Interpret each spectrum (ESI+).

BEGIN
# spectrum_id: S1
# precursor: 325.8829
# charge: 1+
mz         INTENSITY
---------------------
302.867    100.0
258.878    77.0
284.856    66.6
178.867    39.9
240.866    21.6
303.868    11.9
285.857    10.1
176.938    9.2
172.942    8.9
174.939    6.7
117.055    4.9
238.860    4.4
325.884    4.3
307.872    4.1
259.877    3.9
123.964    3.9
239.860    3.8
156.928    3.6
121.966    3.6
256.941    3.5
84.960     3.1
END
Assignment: Likely inorganic or metal-containing ion. Confidence 0.80.

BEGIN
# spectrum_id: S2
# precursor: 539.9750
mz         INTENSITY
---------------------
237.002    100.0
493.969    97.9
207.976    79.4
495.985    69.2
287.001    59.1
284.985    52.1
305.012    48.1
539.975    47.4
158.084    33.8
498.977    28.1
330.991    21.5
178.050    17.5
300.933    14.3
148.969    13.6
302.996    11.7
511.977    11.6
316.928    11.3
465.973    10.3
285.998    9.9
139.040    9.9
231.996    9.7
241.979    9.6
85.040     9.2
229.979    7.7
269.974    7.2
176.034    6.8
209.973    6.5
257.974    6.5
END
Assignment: Mass differences fit CO2 to 495.985.

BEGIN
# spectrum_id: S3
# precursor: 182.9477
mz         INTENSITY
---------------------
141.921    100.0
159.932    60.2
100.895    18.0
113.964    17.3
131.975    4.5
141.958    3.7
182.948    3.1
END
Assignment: Likely inorganic or metal-containing ion. Confidence 0.80.

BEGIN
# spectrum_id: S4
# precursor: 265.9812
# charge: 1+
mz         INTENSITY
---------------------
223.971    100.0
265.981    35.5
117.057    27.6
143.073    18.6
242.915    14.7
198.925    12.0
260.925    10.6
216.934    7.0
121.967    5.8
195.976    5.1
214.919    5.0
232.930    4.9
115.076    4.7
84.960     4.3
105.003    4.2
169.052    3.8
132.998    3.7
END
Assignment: Best ion formula, uncertain: C11H9BrNO2+. This scan alone may not settle the call. Confidence 0.73.
Peak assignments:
  265.981 precursor
  223.971 C9H7BrNO+ (loss of C2H2O)
  195.976 C8H7BrN+ (loss of C3H2O2)
  143.073 C10H9N+•
  117.057 C8H7N+•
Possible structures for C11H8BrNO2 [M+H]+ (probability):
  (3-bromoquinolin-6-yl) acetate, CC(=O)Oc1ccc2ncc(Br)cc2c1 (12%)
  (5-bromoquinolin-8-yl) acetate, CC(=O)Oc1ccc(Br)c2cccnc12 (3%)
  not listed (85%)

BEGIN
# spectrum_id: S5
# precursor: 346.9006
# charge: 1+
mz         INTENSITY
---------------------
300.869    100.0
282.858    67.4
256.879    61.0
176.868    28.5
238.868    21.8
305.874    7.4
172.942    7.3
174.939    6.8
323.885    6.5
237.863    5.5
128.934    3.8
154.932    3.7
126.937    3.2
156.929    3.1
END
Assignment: Likely inorganic or metal-containing ion. Confidence 0.80.

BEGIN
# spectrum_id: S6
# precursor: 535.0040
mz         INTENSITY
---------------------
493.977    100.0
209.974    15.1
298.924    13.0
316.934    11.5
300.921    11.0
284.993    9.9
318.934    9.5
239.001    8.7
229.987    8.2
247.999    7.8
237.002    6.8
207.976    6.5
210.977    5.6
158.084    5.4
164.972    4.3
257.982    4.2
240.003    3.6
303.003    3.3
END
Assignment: Likely inorganic or metal-containing ion. Confidence 0.80.

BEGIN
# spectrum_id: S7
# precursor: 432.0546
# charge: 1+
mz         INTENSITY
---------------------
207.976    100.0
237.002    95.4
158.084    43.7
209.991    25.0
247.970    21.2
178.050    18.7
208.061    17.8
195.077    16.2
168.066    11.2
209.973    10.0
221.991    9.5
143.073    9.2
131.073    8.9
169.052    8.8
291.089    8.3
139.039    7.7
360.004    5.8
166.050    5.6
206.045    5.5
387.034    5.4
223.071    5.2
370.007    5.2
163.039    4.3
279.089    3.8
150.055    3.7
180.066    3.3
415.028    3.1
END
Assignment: [M+H]+ of C19H18BrN3O4; best candidate, uncertain: Clionamide, NC(Cc1c[nH]c2cc(Br)ccc12)C(=O)NC=Cc1cc(O)c(O)c(O)c1. Confidence 0.67.
Peak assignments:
  387.034 C18H16BrN2O3+ (loss of CH3NO)
  370.007 C18H13BrNO3+ (loss of CH6N2O)
  247.970 C11H7BrNO+
  237.002 C10H10BrN2+
  223.071 C10H11N2O4+
  221.991 C10H9BrN+
  209.991 C9H9BrN+
  208.061 C10H10NO4+
  207.976 C9H7BrN+
  206.045 C10H8NO4+
  195.077 C9H11N2O3+
  178.050 C9H8NO3+
  168.066 C8H10NO3+
  166.050 C8H8NO3+
  163.039 C9H7O3+
  158.084 C10H10N2+•
  139.039 C7H7O3+
Possible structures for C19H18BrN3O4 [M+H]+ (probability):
  Clionamide, NC(Cc1c[nH]c2cc(Br)ccc12)C(=O)NC=Cc1cc(O)c(O)c(O)c1 (67%)
  not listed (33%)

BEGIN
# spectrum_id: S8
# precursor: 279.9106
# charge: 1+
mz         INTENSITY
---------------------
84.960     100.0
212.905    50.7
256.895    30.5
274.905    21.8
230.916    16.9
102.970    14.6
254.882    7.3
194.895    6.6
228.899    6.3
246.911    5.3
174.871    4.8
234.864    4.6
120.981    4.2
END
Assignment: Likely inorganic or metal-containing ion. Confidence 0.80.

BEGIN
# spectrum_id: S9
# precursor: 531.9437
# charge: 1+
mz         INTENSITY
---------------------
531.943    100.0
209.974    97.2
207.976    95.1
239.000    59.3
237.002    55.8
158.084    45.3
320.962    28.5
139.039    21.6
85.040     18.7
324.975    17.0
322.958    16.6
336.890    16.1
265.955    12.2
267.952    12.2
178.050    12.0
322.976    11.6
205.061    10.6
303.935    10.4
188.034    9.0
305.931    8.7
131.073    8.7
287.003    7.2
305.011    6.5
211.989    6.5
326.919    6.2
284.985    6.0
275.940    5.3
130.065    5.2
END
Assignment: Not annotated.

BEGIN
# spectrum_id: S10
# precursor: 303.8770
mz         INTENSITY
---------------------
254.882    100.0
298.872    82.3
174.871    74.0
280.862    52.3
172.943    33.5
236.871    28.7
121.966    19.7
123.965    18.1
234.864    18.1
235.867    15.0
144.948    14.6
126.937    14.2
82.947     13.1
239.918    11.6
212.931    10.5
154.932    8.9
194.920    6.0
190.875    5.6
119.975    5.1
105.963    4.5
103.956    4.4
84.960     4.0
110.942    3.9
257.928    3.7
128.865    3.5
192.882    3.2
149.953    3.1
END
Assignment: Likely inorganic or metal-containing ion. Confidence 0.80.

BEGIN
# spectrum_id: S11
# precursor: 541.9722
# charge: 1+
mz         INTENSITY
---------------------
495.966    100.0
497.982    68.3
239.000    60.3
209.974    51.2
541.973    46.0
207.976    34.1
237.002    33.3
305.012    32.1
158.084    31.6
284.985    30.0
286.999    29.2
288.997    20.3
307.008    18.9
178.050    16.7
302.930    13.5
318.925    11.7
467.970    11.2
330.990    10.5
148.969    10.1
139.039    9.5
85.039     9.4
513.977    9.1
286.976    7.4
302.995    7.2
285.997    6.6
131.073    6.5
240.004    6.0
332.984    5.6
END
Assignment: Mass differences fit CO2 to 497.982, CH2O2 to 495.966.

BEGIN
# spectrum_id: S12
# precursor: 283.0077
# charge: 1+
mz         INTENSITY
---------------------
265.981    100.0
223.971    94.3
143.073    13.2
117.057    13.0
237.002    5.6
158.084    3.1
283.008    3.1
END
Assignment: Tentatively 5-Bromo-tryptophan, NC(Cc1c[nH]c2ccc(Br)cc12)C(=O)O or a related isomer (C11H11BrN2O2, [M+H]+). Confidence 0.51.
Peak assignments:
  283.008 precursor
  265.981 C11H9BrNO2+ (loss of NH3)
  237.002 C10H10BrN2+ (loss of CH2O2)
  223.971 C9H7BrNO+ (loss of C2H5NO)
  143.073 C10H9N+•
  117.057 C8H7N+•
Possible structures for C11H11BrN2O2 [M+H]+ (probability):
  5-Bromo-tryptophan, NC(Cc1c[nH]c2ccc(Br)cc12)C(=O)O (22%)
  2-amino-3-(6-bromo-1H-indol-3-yl)propanoic acid, NC(Cc1c[nH]c2cc(Br)ccc12)C(=O)O (18%)
  not listed (60%)

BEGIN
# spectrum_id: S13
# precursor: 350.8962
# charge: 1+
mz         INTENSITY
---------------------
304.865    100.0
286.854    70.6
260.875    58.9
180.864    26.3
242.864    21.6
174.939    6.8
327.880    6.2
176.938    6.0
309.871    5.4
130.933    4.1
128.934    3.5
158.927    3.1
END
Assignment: Likely inorganic or metal-containing ion. Confidence 0.80.

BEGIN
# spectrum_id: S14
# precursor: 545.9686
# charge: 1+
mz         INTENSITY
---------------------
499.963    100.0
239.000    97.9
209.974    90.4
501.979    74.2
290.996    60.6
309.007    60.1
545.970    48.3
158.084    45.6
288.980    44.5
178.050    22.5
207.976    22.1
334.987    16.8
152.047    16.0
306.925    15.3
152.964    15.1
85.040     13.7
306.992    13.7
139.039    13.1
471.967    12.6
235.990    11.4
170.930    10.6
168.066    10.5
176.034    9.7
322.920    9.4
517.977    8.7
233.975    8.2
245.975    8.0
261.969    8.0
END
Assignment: Mass differences fit CO2 to 501.979, CH2O2 to 499.963.

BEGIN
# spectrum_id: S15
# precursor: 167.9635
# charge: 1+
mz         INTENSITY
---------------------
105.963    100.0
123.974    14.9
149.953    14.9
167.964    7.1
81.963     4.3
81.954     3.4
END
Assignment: Likely inorganic or metal-containing ion. Confidence 0.80.

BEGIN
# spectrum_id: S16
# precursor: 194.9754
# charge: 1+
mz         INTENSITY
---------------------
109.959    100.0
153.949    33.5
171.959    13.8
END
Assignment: Likely inorganic or metal-containing ion. Confidence 0.80.

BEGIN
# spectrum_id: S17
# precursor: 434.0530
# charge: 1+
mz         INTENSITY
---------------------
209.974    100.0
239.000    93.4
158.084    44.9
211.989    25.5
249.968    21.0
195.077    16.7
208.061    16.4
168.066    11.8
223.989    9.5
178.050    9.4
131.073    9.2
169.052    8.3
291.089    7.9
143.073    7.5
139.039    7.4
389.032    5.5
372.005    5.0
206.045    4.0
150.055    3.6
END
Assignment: Likely metal adduct ion. Confidence 0.55.

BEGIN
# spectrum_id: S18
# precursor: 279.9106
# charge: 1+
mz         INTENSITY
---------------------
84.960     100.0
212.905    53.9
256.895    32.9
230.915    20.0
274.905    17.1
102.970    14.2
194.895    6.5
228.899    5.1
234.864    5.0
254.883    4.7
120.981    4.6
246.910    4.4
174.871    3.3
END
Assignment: Likely inorganic or metal-containing ion. Confidence 0.80.

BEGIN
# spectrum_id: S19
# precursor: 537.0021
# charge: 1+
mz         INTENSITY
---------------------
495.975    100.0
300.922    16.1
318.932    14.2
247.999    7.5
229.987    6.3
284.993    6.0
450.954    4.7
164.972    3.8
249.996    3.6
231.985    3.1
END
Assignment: Likely inorganic or metal-containing ion. Confidence 0.80.

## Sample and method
Instrument: Q Exactive
Preparation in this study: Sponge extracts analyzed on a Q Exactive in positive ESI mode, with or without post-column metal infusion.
Sample: method: positive mode, Fe/Cu/Zn infusion; material: sponge extract
Study: 06102022 QE pos-mode
MassIVE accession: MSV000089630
